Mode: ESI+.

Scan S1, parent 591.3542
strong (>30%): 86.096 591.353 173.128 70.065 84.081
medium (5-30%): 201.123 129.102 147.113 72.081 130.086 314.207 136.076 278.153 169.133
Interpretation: Fragments with one fitting formula: 173.128 C8H17N2O2+, 169.133 C9H17N2O+, 147.113 C6H15N2O2+, 136.076 C8H10NO+, 130.086 C6H12NO2+, 129.102 C6H13N2O+, 86.096 C5H12N+, 84.081 C5H10N+, 72.081 C4H10N+, 70.065 C4H8N+. Retention time: 3.7 min.

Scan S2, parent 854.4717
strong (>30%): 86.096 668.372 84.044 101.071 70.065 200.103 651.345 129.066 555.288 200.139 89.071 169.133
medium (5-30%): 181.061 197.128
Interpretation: C37H64N11O12+; most likely C37H63N11O12 as [M+H]+. No structure assigned. Retention time: 4.1 min.
Assigned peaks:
70.065 = C4H8N+
84.044 = C4H6NO+
86.096 = C5H12N+
89.071 = C3H9N2O+
101.071 = C4H9N2O+
129.066 = C5H9N2O2+
169.133 = C9H17N2O+
181.061 = C8H9N2O3+
197.128 = C10H17N2O2+
200.103 = C8H14N3O3+
200.139 = C9H18N3O2+
651.345 = C29H47N8O9+
668.372 = C29H50N9O9+

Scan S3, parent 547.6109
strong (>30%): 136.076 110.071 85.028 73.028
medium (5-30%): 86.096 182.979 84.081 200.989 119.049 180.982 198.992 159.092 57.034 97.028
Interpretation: Fragments with one fitting formula: 159.092 C10H11N2+, 136.076 C8H10NO+, 110.071 C5H8N3+, 97.028 C5H5O2+, 86.096 C5H12N+, 85.028 C4H5O2+, 84.081 C5H10N+, 73.028 C3H5O2+, 57.034 C3H5O+. Retention time: 3.8 min.

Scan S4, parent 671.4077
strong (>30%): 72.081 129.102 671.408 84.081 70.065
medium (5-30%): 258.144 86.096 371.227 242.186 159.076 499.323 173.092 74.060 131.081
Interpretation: Best ion formula, uncertain: C30H55N8O9+. Retention time: 3.4 min.
Assigned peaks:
70.065 = C4H8N+
72.081 = C4H10N+
74.060 = C3H8NO+
84.081 = C5H10N+
86.096 = C5H12N+
129.102 = C6H13N2O+
131.081 = C5H11N2O2+
159.076 = C6H11N2O3+
173.092 = C7H13N2O3+
242.186 = C12H24N3O2+
258.144 = C11H20N3O4+
499.323 = C23H43N6O6+
671.408 = C30H55N8O9+ precursor

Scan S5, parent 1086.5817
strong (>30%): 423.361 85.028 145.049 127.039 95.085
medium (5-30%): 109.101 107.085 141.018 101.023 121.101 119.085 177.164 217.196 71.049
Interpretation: [M+NH4]+ of C54H84O21; a weak lead is Soyasaponin bg, CC1=C(O)C(=O)CC(OC2CC(C)(C)CC3C4=CCC5C6(C)CCC(OC7OC(C(=O)O)C(O)C(O)C7OC7OC(CO)C(O)C(O)C7OC7OC(C)C(O)C(O)C7O)C(C)(CO)C6CCC5(C)C4(C)CCC23C)O1 or something close to it. Another ion of the same compound would help confirm this. Retention time: 6.3 min.
Assigned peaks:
71.049 = C4H7O+
85.028 = C4H5O2+
95.085 = C7H11+
101.023 = C4H5O3+
107.085 = C8H11+
109.101 = C8H13+
119.085 = C9H11+
121.101 = C9H13+
127.039 = C6H7O3+
141.018 = C6H5O4+
145.049 = C6H9O4+
177.164 = C13H21+
217.196 = C16H25+
423.361 = C30H47O+

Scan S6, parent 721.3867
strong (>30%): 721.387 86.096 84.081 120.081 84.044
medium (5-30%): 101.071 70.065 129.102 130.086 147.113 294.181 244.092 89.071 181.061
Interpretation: Best ion formula, uncertain: C33H53N8O10+. Retention time: 3.3 min.
Assigned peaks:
70.065 = C4H8N+
84.044 = C4H6NO+
84.081 = C5H10N+
86.096 = C5H12N+
89.071 = C3H9N2O+
101.071 = C4H9N2O+
120.081 = C8H10N+
129.102 = C6H13N2O+
130.086 = C6H12NO2+
147.113 = C6H15N2O2+
181.061 = C8H9N2O3+
244.092 = C9H14N3O5+
294.181 = C15H24N3O3+
721.387 = C33H53N8O10+ precursor

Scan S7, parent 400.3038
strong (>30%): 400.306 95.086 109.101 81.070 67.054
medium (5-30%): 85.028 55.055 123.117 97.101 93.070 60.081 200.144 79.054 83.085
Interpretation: C22H42NO5+; most likely C22H41NO5 as [M+H]+. No structure assigned. Retention time: 6.3 min.
Assigned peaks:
55.055 = C4H7+
60.081 = C3H10N+
67.054 = C5H7+
79.054 = C6H7+
81.070 = C6H9+
83.085 = C6H11+
85.028 = C4H5O2+
93.070 = C7H9+
95.086 = C7H11+
97.101 = C7H13+
109.101 = C8H13+
123.117 = C9H15+
200.144 = C14H18N+
400.306 = C22H42NO5+ precursor

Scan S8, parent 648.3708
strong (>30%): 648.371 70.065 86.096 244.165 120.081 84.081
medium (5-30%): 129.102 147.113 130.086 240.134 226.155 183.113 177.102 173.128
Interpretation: Tentative formulas, best first: C30H54N3O12+ (100% of fragment height). Fragments with one fitting formula: 173.128 C8H17N2O2+, 147.113 C6H15N2O2+, 130.086 C6H12NO2+, 129.102 C6H13N2O+, 120.081 C8H10N+, 86.096 C5H12N+, 84.081 C5H10N+, 70.065 C4H8N+. Retention time: 3.6 min.

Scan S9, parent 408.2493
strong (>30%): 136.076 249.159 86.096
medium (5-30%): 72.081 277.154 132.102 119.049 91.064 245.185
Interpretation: [M+H]+ of C21H33N3O5; a weak lead is Tyr-Leu-Ile, CCC(C)C(NC(=O)C(CC(C)C)NC(=O)C(N)Cc1ccc(O)cc1)C(=O)O or something close to it. Retention time: 4.6 min.
Possible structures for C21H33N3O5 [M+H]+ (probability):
Tyr-Leu-Leu, CC(C)CC(NC(=O)C(CC(C)C)NC(=O)C(N)Cc1ccc(O)cc1)C(=O)O, p=4%
Tyr-Leu-Ile, CCC(C)C(NC(=O)C(CC(C)C)NC(=O)C(N)Cc1ccc(O)cc1)C(=O)O, p=4%
Neurotensin 11-13, CCC(C)C(NC(=O)C(N)Cc1ccc(O)cc1)C(=O)NC(CC(C)C)C(=O)O, p=3%
Leu-Tyr-Ile, CCC(C)C(NC(=O)C(Cc1ccc(O)cc1)NC(=O)C(N)CC(C)C)C(=O)O, p=3%
other, p=86%
Assigned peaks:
72.081 = C4H10N+
86.096 = C5H12N+
119.049 = C8H7O+
132.102 = C6H14NO2+
136.076 = C8H10NO+
245.185 = C12H25N2O3+
249.159 = C14H21N2O2+
277.154 = C15H21N2O3+

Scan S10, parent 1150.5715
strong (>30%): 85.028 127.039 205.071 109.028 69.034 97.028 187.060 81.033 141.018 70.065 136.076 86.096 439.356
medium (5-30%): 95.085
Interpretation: Fragments with one fitting formula: 141.018 C6H5O4+, 136.076 C8H10NO+, 127.039 C6H7O3+, 109.028 C6H5O2+, 97.028 C5H5O2+, 95.085 C7H11+, 86.096 C5H12N+, 85.028 C4H5O2+, 81.033 C5H5O+, 70.065 C4H8N+, 69.034 C4H5O+. Retention time: 4.8 min.

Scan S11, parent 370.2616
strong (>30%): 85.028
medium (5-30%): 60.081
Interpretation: Tentative formulas, best first: C19H37N3O2P+ (95% of fragment height). Fragments with one fitting formula: 85.028 C4H5O2+, 60.081 C3H10N+. Retention time: 6.5 min.

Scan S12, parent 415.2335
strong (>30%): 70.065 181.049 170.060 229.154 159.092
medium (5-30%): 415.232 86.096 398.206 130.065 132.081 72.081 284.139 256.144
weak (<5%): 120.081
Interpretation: C22H31N4O4+; most likely C22H30N4O4 as [M+H]+. No structure assigned. This scan alone may not settle the call. Retention time: 4.4 min.
Possible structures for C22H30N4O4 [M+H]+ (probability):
CCC(C)C(NC(=O)C1CCCN1C(=O)C(N)Cc1c[nH]c2ccccc12)C(=O)O, p=44%
CC(C)CC(NC(=O)C1CCCN1C(=O)C(N)Cc1c[nH]c2ccccc12)C(=O)O, p=5%
other, p=51%
Assigned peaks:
70.065 = C4H8N+
72.081 = C4H10N+
86.096 = C5H12N+
120.081 = C8H10N+
130.065 = C9H8N+
132.081 = C9H10N+
159.092 = C10H11N2+
170.060 = C11H8NO+
181.049 = C9H9O4+
229.154 = C11H21N2O3+
256.144 = C15H18N3O+
284.139 = C16H18N3O2+
398.206 = C22H28N3O4+
415.232 = C22H31N4O4+ precursor

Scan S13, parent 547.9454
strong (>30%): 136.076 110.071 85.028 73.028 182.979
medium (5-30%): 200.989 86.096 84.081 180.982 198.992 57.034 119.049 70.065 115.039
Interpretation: Fragments with one fitting formula: 136.076 C8H10NO+, 115.039 C5H7O3+, 110.071 C5H8N3+, 86.096 C5H12N+, 85.028 C4H5O2+, 84.081 C5H10N+, 73.028 C3H5O2+, 70.065 C4H8N+, 57.034 C3H5O+. Retention time: 3.8 min.

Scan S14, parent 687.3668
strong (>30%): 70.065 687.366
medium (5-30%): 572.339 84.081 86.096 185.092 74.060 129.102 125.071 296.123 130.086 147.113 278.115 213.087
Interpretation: Fragments with one fitting formula: 147.113 C6H15N2O2+, 130.086 C6H12NO2+, 129.102 C6H13N2O+, 125.071 C6H9N2O+, 86.096 C5H12N+, 84.081 C5H10N+, 74.060 C3H8NO+, 70.065 C4H8N+. Retention time: 2.9 min.

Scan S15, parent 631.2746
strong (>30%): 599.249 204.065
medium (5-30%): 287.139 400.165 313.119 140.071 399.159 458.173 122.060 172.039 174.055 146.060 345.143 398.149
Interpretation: [M+H]+ of C34H38N4O8; a weak lead is C=CC1=C(C)C(=Cc2[nH]c(C3c4[nH]c(CC5NC(=O)C(C)=C5CCO)c(C)c4C(=O)C3C(=O)OC)c(CCC(=O)O)c2C)NC1=O or something close to it. Class: Tetrapyrroles and derivatives. Retention time: 5.5 min.
Possible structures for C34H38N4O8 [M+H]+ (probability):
C=CC1=C(C)C(=Cc2[nH]c(C3c4[nH]c(CC5NC(=O)C(C)=C5CCO)c(C)c4C(=O)C3C(=O)OC)c(CCC(=O)O)c2C)NC1=O, p=38%
C=CC1=C(C)C(c2[nH]c(C3c4[nH]c(Cc5[nH]c(C=O)c(C)c5CCO)c(C)c4C(=O)C3C(=O)OC)c(CCC(=O)O)c2C)NC1=O, p=6%
other, p=56%
Assigned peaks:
122.060 = C7H8NO+
140.071 = C7H10NO2+
146.060 = C9H8NO+
172.039 = C10H6NO2+
174.055 = C10H8NO2+
204.065 = C11H10NO3+
287.139 = C16H19N2O3+
313.119 = C17H17N2O4+
345.143 = C18H21N2O5+
398.149 = C24H20N3O3+
399.159 = C26H23O4+
400.165 = C24H22N3O3+
599.249 = C33H35N4O7+

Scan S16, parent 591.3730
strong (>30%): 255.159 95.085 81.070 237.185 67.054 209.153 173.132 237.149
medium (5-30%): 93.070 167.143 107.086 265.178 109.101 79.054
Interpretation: Tentative formulas, best first: C30H55O11+ (91% of fragment height). Top candidate: [M+H]+ of C30H54O11. Under C30H55O11+: fragments: 255.159 C14H23O4+, 237.185 C15H25O2+, 209.153 C13H21O2+, 173.132 C13H17+, 167.143 C11H19O+, 109.101 C8H13+, 107.086 C8H11+, 95.085 C7H11+, 93.070 C7H9+, 81.070 C6H9+, 79.054 C6H7+, 67.054 C5H7+. Retention time: 5.6 min.

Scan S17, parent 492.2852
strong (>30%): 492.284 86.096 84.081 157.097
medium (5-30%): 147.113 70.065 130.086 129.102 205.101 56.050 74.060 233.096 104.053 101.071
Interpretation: C21H42N5O6S+; most likely C21H41N5O6S as [M+H]+. No structure assigned. Class: Polypeptides. Retention time: 2.9 min.
Possible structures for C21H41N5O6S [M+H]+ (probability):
CSCCC(NC(=O)C(N)C(C)O)C(=O)NC(CCCCN)C(=O)NC(CC(C)C)C(=O)O (in silico), p=7%
CCC(C)C(NC(=O)C(CCCCN)NC(=O)C(CCSC)NC(=O)C(N)C(C)O)C(=O)O (in silico), p=3%
other, p=90%
Assigned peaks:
56.050 = C3H6N+
70.065 = C4H8N+
74.060 = C3H8NO+
84.081 = C5H10N+
86.096 = C5H12N+
101.071 = C4H9N2O+
104.053 = C4H10NS+
129.102 = C6H13N2O+
130.086 = C6H12NO2+
147.113 = C6H15N2O2+
157.097 = C7H13N2O2+
492.284 = C21H42N5O6S+ precursor

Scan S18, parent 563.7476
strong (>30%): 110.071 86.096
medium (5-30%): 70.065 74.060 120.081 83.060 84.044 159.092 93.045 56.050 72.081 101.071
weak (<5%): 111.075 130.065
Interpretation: Fragments with one fitting formula: 159.092 C10H11N2+, 120.081 C8H10N+, 110.071 C5H8N3+, 101.071 C4H9N2O+, 93.045 C5H5N2+, 86.096 C5H12N+, 84.044 C4H6NO+, 83.060 C4H7N2+, 74.060 C3H8NO+, 72.081 C4H10N+, 70.065 C4H8N+, 56.050 C3H6N+. Retention time: 3.8 min.

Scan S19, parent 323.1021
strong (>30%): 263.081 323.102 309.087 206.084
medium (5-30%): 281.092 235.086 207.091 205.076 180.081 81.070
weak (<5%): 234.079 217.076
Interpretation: Tentatively COC(=O)c1cc2c([nH]c3ccccc32)c(-c2ccc(CO)o2)n1 (C18H14N2O4, [M+H]+). Retention time: 5.8 min.
Possible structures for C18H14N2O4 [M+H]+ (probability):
COC(=O)c1cc2c([nH]c3ccccc32)c(-c2ccc(CO)o2)n1, p=59%
other, p=41%
Assigned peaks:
81.070 = C6H9+
180.081 = C13H10N+
205.076 = C14H9N2+
206.084 = C14H10N2+•
207.091 = C14H11N2+
217.076 = C15H9N2+
235.086 = C15H11N2O+
263.081 = C16H11N2O2+
281.092 = C16H13N2O3+
309.087 = C17H13N2O4+
323.102 = C18H15N2O4+ precursor

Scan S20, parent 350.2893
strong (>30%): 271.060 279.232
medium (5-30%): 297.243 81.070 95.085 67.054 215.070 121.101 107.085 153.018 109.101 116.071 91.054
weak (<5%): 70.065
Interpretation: The ion is C18H40NO5+. This scan alone may not settle the call. Some main peaks are unassigned, so the spectrum may be mixed. Retention time: 5.5 min.

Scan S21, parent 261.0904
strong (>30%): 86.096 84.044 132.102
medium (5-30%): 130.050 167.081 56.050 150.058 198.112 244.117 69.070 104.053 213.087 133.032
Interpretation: Best ion formula, uncertain: C10H17N2O4S+. Class: Carboxylic acids and derivatives. Retention time: 3.2 min.
Assigned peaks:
56.050 = C3H6N+
69.070 = C5H9+
84.044 = C4H6NO+
86.096 = C5H12N+
104.053 = C4H10NS+
130.050 = C5H8NO3+
132.102 = C6H14NO2+
133.032 = C5H9O2S+
150.058 = C5H12NO2S+
167.081 = C8H11N2O2+
198.112 = C10H16NO3+
213.087 = C9H13N2O4+

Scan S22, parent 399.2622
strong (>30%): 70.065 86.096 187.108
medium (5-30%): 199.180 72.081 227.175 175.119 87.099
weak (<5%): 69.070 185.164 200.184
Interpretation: Tentative formulas, best first: C24H35N2O3+ (77% of fragment height). Fragments with one fitting formula: 86.096 C5H12N+, 72.081 C4H10N+, 70.065 C4H8N+. Retention time: 3.5 min.

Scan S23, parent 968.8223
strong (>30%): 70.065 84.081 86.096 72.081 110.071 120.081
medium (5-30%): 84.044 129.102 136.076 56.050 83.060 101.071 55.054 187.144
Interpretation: Fragments with one fitting formula: 136.076 C8H10NO+, 129.102 C6H13N2O+, 120.081 C8H10N+, 110.071 C5H8N3+, 101.071 C4H9N2O+, 86.096 C5H12N+, 84.081 C5H10N+, 84.044 C4H6NO+, 83.060 C4H7N2+, 72.081 C4H10N+, 70.065 C4H8N+, 56.050 C3H6N+, 55.054 C4H7+. Retention time: 5.2 min.

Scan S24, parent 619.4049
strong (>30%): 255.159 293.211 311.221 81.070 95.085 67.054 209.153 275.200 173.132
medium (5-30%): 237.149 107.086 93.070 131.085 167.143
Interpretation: Tentative formulas, best first: C32H59O11+ (100% of fragment height). Top candidate: [M+H]+ of C32H58O11. Under C32H59O11+: assigned ions: 311.221 C18H31O4+, 293.211 C18H29O3+, 275.200 C18H27O2+, 255.159 C14H23O4+, 237.149 C14H21O3+, 209.153 C13H21O2+, 173.132 C13H17+, 167.143 C11H19O+, 131.085 C10H11+, 107.086 C8H11+, 95.085 C7H11+, 93.070 C7H9+, 81.070 C6H9+, 67.054 C5H7+. Retention time: 5.9 min.

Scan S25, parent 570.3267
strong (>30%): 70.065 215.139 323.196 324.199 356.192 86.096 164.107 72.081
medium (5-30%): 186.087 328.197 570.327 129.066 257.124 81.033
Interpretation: C25H44N7O8+; most likely C25H43N7O8 as [M+H]+. No structure assigned. Class: Polypeptides. This scan alone may not settle the call. Retention time: 3.6 min.
Assigned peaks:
70.065 = C4H8N+
72.081 = C4H10N+
81.033 = C5H5O+
86.096 = C5H12N+
129.066 = C5H9N2O2+
164.107 = C10H14NO+
186.087 = C7H12N3O3+
215.139 = C10H19N2O3+
323.196 = C17H27N2O4+
324.199 = C10H26N7O5+
356.192 = C15H26N5O5+
570.327 = C25H44N7O8+ precursor

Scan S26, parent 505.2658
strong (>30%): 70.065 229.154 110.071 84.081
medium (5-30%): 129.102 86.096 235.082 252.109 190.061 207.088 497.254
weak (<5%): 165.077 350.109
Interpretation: Fragments with one fitting formula: 129.102 C6H13N2O+, 110.071 C5H8N3+, 86.096 C5H12N+, 84.081 C5H10N+, 70.065 C4H8N+. Retention time: 3.5 min.

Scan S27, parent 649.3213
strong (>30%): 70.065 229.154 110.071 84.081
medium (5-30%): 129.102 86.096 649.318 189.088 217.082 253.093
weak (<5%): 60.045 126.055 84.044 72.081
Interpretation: Fragments with one fitting formula: 129.102 C6H13N2O+, 110.071 C5H8N3+, 86.096 C5H12N+, 84.081 C5H10N+, 70.065 C4H8N+. Retention time: 3.5 min.

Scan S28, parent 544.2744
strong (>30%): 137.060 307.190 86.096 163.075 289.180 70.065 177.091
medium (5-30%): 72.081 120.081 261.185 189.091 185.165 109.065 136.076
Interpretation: Best ion formula, uncertain: C26H42NO11+. Retention time: 4.5 min.
Assigned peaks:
109.065 = C7H9O+
137.060 = C8H9O2+
163.075 = C10H11O2+
177.091 = C11H13O2+
189.091 = C12H13O2+
261.185 = C17H25O2+
289.180 = C18H25O3+
307.190 = C18H27O4+

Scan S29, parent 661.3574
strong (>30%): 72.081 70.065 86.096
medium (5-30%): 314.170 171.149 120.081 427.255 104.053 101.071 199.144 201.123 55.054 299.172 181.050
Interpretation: Fragments with one fitting formula: 171.149 C9H19N2O+, 120.081 C8H10N+, 101.071 C4H9N2O+, 86.096 C5H12N+, 72.081 C4H10N+, 70.065 C4H8N+, 55.054 C4H7+. Retention time: 4.6 min.

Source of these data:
Species: Mus musculus
Instrument: Q Exactive
Study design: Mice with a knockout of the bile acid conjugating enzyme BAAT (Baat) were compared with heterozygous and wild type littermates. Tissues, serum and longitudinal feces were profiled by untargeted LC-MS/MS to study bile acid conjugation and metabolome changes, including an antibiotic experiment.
Run details: extract: 70% methanol; material: cecum
Project: BAAT knockout mouse metabolome
